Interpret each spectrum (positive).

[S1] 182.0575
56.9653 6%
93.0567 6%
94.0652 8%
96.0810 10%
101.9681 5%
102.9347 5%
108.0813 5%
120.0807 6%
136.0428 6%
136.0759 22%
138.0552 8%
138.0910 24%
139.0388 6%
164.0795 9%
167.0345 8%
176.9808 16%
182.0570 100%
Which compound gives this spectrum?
By mass alone: 139.0388 C7H7O3+, 138.0552 C7H8NO2+, 94.0652 C6H8N+. Elutes at 2.0 min.

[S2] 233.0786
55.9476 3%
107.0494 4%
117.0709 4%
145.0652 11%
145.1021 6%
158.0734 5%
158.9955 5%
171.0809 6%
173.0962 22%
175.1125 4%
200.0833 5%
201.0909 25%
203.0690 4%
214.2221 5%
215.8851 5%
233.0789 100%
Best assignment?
Best ion formula, uncertain: C11H14NaO4+. This scan alone may not settle the call. Elutes at 2.1 min.

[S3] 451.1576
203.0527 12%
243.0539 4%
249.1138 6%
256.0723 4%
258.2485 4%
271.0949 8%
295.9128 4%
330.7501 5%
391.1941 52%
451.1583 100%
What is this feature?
Best ion formula, uncertain: C20H28NaO10+. This scan alone may not settle the call. Elutes at 2.2 min.

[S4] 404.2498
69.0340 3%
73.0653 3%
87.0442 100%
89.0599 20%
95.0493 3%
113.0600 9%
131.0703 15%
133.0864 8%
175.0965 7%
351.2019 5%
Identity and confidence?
Best ion formula, uncertain: C16H38NO10+. Another ion of the same compound would help confirm this. Elutes at 2.2 min.
Fragment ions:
  m/z 87.0442 C4H7O2+
  m/z 89.0599 C4H9O2+
  m/z 113.0600 C6H9O2+
  m/z 131.0703 C6H11O3+
  m/z 133.0864 C6H13O3+
  m/z 175.0965 C8H15O4+
  m/z 351.2019 C16H31O8+ (2 H2O + NH3 lost)

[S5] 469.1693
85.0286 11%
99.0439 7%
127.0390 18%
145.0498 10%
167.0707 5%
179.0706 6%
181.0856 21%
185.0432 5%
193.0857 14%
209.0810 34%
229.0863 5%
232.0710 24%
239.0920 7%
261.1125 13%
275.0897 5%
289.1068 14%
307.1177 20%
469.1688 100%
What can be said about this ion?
[M+Na]+ of C20H30O11; a weak lead is COc1cc(C=CCO)cc(OC)c1OC(CO)COC1OC(CO)C(O)C(O)C1O or something close to it. Elutes at 2.3 min.
Ranked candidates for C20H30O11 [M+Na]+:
  COc1cc(C=CCO)cc(OC)c1OC(CO)COC1OC(CO)C(O)C(O)C1O (58%)
  other (42%)
Fragment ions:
  m/z 85.0286 C4H5O2+
  m/z 99.0439 C5H7O2+
  m/z 127.0390 C6H7O3+
  m/z 145.0498 C6H9O4+
  m/z 167.0707 C9H11O3+
  m/z 179.0706 C10H11O3+
  m/z 181.0856 C10H13O3+
  m/z 193.0857 C11H13O3+
  m/z 209.0810 C11H13O4+
  m/z 229.0863 C14H13O3+
  m/z 232.0710 C11H13NaO4+•
  m/z 239.0920 C12H15O5+
  m/z 261.1125 C15H17O4+
  m/z 275.0897 C13H16NaO5+ (C7H14O6 lost)
  m/z 307.1177 C16H19O6+ (C4H11NaO5 lost)
  m/z 469.1688 precursor

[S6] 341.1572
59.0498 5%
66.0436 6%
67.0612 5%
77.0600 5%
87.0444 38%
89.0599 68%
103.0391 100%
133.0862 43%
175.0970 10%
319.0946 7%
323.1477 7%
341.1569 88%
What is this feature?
Best ion formula, uncertain: C15H26NaO7+. Another ion of the same compound would help confirm this. Elutes at 2.1 min.
Fragment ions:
  m/z 59.0498 C3H7O+
  m/z 77.0600 C3H9O2+
  m/z 87.0444 C4H7O2+
  m/z 89.0599 C4H9O2+
  m/z 103.0391 C4H7O3+
  m/z 133.0862 C6H13O3+
  m/z 175.0970 C8H15O4+ (C7H11NaO3 lost)
  m/z 323.1477 C15H24NaO6+ (H2O lost)
  m/z 341.1569 precursor

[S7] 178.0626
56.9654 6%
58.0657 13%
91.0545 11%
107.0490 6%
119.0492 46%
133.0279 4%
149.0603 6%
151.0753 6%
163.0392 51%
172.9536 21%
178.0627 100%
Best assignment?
Likely calcium adduct ion: CaC4H14N2O3+. Elutes at 2.1 min.

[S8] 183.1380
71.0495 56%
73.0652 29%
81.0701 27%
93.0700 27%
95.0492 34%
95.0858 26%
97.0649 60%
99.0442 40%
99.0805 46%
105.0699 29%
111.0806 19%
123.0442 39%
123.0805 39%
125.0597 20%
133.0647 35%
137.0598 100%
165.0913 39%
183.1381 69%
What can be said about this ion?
Likely formula C11H18O2 ([M+H]+, ion C11H19O2+). Elutes at 2.2 min.
Fragment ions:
  m/z 71.0495 C4H7O+ (C7H12O lost)
  m/z 73.0652 C4H9O+ (C7H10O lost)
  m/z 81.0701 C6H9+ (C5H10O2 lost)
  m/z 93.0700 C7H9+ (C4H10O2 lost)
  m/z 95.0492 C6H7O+ (C5H12O lost)
  m/z 95.0858 C7H11+ (C4H8O2 lost)
  m/z 97.0649 C6H9O+ (C5H10O lost)
  m/z 99.0442 C5H7O2+ (C6H12 lost)
  m/z 99.0805 C6H11O+ (C5H8O lost)
  m/z 105.0699 C8H9+ (C3H10O2 lost)
  m/z 111.0806 C7H11O+ (C4H8O lost)
  m/z 123.0805 C8H11O+ (C3H8O lost)
  m/z 125.0597 C7H9O2+ (C4H10 lost)
  m/z 183.1381 precursor

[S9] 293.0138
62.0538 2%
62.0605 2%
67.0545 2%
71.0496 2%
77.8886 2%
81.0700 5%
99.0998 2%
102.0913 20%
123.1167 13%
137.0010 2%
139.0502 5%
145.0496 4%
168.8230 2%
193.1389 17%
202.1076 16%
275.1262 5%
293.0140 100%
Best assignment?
The ion is C9H10N4NaO2S2+. Another ion of the same compound would help confirm this. Elutes at 2.2 min.

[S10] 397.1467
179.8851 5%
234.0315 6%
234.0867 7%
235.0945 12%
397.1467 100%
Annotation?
Best ion formula, uncertain: C17H26NaO9+. Elutes at 2.2 min.
Ranked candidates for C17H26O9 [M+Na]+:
  Dihydrosyringin, COc1cc(CCCO)cc(OC)c1OC1OC(CO)C(O)C(O)C1O (23%)
  CCC(O)c1cc(OC)c(OC2OC(CO)C(O)C(O)C2O)c(OC)c1 (3%)
  other (74%)
Fragment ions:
  m/z 234.0867 C11H15NaO4+•
  m/z 235.0945 C11H16NaO4+ (C6H10O5 lost)
  m/z 397.1467 precursor

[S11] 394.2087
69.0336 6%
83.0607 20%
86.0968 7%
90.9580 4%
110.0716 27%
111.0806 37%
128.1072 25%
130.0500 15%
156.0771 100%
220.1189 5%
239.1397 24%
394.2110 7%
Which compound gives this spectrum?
Likely formula C18H27N5O5 ([M+H]+, ion C18H28N5O5+). Class: Carboxylic acids and derivatives. Elutes at 2.2 min.
Ranked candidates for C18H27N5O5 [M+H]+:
  CCCCC=CC(=O)NC(CCC(N)=O)C(=O)NC(Cc1cnc[nH]1)C(=O)O (in silico) (13%)
  other (87%)
Fragment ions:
  m/z 69.0336 C4H5O+
  m/z 83.0607 C4H7N2+
  m/z 86.0968 C5H12N+
  m/z 110.0716 C5H8N3+
  m/z 111.0806 C7H11O+
  m/z 128.1072 C7H14NO+
  m/z 130.0500 C5H8NO3+
  m/z 156.0771 C6H10N3O2+
  m/z 239.1397 C12H19N2O3+ (C6H9N3O2 lost)
  m/z 394.2110 precursor

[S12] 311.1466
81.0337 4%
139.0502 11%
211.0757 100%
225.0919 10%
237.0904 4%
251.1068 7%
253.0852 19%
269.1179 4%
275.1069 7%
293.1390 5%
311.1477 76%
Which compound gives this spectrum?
The ion is C14H24NaO6+. This scan alone may not settle the call. Some main peaks are unassigned, so the spectrum may be mixed. Elutes at 2.1 min.

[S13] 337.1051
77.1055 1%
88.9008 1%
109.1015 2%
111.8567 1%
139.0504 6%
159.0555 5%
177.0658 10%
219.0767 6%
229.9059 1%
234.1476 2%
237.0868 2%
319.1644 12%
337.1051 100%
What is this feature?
Best ion formula, uncertain: C18H18NaO5+. Another ion of the same compound would help confirm this. Elutes at 2.2 min.

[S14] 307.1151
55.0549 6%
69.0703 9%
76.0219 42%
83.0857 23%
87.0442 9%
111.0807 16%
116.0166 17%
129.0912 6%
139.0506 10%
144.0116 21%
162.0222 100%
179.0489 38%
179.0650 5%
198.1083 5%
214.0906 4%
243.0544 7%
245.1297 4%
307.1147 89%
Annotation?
Best ion formula, uncertain: C14H20NaO6+. This scan alone may not settle the call. Some main peaks are unassigned, so the spectrum may be mixed. Elutes at 2.1 min.

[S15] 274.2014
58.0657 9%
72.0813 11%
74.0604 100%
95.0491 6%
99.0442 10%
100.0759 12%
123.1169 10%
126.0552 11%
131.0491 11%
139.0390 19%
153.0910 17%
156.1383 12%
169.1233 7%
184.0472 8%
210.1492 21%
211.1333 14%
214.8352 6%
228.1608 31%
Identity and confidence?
By mass alone: 156.1383 C9H18NO+, 123.1169 C9H15+, 100.0759 C5H10NO+, 99.0442 C5H7O2+, 74.0604 C3H8NO+, 72.0813 C4H10N+, 58.0657 C3H8N+. Elutes at 2.1 min.

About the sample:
Organism or sample type: Homo sapiens
MS platform: Q Exactive
Treatment: bacteriophage therapy with antibiotics
Time: day 19
Material: skin swab
Method: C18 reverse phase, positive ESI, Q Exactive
Clinical group: Staphylococcus aureus device infection
Extract: ethanol-water (1:1)
Data set: Bacteriophage
MassIVE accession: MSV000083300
